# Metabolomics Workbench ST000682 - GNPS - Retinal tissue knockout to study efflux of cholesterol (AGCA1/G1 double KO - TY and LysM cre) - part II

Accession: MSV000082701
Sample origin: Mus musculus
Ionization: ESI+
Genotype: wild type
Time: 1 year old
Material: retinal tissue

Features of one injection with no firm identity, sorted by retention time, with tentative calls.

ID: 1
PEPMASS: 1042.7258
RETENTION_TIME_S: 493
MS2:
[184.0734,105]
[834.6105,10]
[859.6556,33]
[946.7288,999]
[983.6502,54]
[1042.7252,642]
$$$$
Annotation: Composition C62H102NNaO8P+; not identified further. A better scan would help confirm this.

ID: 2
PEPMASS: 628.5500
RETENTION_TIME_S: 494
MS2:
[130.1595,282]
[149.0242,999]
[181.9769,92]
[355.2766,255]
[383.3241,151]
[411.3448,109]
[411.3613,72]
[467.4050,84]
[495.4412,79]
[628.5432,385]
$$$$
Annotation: Fragment formulas: 495.4412 C31H59O4+, 149.0242 C8H5O3+. Best ion formula, uncertain: C37H74NO6+. Confidence 0.71.

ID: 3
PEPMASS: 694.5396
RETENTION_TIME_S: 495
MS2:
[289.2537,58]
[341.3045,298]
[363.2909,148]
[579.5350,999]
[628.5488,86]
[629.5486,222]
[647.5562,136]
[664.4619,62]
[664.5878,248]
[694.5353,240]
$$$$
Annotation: Composition C37H77NO8P+; not identified further. A better scan would help confirm this.

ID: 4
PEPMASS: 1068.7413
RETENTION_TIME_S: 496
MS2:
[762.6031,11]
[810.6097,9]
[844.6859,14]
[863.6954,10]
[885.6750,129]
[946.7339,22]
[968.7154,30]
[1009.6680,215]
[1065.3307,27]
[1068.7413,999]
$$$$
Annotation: Losses from the precursor: C3H9N to 1009.6680. C64H104NNaO8P+; most likely C64H104NO8P as [M+Na]+. No structure assigned. A better scan would help confirm this. Confidence 0.72.

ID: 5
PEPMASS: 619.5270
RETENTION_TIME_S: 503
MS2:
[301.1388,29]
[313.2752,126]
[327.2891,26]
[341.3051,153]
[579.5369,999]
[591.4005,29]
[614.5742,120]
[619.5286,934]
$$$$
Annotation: Main product ions: 579.5369 C37H71O4+, 341.3051 C21H41O3+, 313.2752 C19H37O3+. Best ion formula, uncertain: C37H72NaO5+.

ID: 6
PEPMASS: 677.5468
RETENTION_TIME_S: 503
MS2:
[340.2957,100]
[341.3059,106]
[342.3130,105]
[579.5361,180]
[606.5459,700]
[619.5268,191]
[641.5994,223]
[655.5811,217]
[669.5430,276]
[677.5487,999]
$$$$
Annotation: Likely inorganic or metal-containing ion. Confidence 0.65.

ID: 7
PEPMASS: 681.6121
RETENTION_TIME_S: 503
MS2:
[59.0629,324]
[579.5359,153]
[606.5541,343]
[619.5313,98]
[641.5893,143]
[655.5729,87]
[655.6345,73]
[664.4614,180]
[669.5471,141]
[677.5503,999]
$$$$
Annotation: Best ion formula, uncertain: C41H81N2O5+. This ion alone may not settle the call.

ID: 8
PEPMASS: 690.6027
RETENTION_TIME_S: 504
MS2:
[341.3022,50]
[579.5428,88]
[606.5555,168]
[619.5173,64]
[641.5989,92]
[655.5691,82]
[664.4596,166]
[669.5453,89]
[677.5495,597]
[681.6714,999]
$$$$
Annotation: Best ion formula, uncertain: C41H81NNaO5+. This ion alone may not settle the call. Much of the strong signal is not assigned to this ion.

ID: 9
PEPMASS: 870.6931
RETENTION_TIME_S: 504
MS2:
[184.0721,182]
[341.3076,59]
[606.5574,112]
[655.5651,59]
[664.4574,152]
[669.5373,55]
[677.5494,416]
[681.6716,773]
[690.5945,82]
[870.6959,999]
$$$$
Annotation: Peaks explained: 690.5945 C43H81NO3P+, 677.5494 C38H78O7P+, 606.5574 C35H77NO4P+. Best ion formula, uncertain: C50H97NO8P+.

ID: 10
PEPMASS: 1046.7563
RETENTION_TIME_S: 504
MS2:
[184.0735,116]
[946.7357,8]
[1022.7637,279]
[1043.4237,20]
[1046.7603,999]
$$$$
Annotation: Best ion formula, uncertain: C64H105NO8P+. A better scan would help confirm this.

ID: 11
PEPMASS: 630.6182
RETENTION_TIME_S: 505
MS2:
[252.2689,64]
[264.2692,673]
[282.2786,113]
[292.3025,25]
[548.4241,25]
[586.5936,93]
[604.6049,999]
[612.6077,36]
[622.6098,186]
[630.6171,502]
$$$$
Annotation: Composition C42H80NO2+; not identified further. A better scan would help confirm this. Confidence 0.95.

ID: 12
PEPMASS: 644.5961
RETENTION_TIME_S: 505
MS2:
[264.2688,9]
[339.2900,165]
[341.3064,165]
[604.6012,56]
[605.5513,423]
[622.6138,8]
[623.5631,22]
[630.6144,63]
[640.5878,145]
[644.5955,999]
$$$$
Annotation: Fragment formulas: 341.3064 C21H41O3+, 339.2900 C21H39O3+. Best ion formula, uncertain: C40H79NNaO3+.

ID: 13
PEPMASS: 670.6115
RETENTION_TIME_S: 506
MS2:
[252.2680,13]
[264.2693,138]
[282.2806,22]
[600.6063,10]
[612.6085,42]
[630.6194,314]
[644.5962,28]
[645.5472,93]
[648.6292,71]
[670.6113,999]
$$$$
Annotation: Fragments: 282.2806 C18H36NO+, 264.2693 C18H34N+, 252.2680 C17H34N+. A weak lead: Cer 42:2;O2, C42H81NO3, [M+Na]+. Confidence 0.56.

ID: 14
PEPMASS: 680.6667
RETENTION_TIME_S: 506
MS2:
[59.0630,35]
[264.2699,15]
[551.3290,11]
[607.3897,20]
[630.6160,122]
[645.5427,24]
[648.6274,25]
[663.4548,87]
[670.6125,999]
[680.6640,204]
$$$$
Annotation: Likely inorganic or metal-containing ion. Confidence 0.80.

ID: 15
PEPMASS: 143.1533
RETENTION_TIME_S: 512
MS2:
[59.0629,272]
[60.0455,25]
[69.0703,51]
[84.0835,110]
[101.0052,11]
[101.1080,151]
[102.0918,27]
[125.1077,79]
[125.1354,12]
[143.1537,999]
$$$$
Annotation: Assigned ions: 101.1080 C5H13N2+, 69.0703 C5H9+. C8H19N2+; most likely C8H18N2 as [M+H]+. No structure assigned.
